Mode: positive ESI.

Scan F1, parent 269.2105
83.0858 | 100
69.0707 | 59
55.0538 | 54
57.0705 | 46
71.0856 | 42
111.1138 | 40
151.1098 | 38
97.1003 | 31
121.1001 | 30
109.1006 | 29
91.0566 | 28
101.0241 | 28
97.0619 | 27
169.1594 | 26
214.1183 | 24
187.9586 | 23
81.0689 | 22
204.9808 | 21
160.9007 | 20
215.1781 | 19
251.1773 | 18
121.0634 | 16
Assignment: Ion formula probably C16H29O3+. (p = 0.71). Retention 16.9 min.
Peak assignments: 215.1781: C16H23+ (loss of 3 H2O); 169.1594: C11H21O+ (loss of C5H8O2); 121.1001: C9H13+ (loss of C7H16O3); 121.0634: C8H9O+ (loss of C8H20O2); 109.1006: C8H13+ (loss of C8H16O3); 101.0241: C4H5O3+ (loss of C12H24); 97.1003: C7H13+ (loss of C9H16O3); 83.0858: C6H11+ (loss of C10H18O3); 81.0689: C6H9+ (loss of C10H20O3); 71.0856: C5H11+ (loss of C11H18O3); 69.0707: C5H9+; 57.0705: C4H9+; 55.0538: C4H7+

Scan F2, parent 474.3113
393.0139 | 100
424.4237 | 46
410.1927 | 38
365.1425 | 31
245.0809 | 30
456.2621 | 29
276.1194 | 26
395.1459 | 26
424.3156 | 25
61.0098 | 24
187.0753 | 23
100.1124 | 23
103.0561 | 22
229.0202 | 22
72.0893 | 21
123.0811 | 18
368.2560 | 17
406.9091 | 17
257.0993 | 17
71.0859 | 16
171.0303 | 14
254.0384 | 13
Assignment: Formula: undetermined. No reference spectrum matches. Retention 16.9 min.

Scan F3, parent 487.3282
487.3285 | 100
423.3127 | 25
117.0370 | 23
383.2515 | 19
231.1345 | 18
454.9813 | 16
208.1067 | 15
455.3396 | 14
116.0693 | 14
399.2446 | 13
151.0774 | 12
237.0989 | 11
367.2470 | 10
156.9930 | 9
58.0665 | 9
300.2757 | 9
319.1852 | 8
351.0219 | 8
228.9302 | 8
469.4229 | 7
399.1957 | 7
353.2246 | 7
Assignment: Mass differences fit CH2O2 + H2O to 423.3127. Formula: undetermined. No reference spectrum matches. Retention 16.9 min.

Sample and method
Acquired on: 6545 Q-TOF LC/MS
Study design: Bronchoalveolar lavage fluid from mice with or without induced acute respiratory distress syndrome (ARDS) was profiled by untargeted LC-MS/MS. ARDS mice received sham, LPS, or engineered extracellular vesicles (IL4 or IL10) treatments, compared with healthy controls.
Sample: run type: blank
Study: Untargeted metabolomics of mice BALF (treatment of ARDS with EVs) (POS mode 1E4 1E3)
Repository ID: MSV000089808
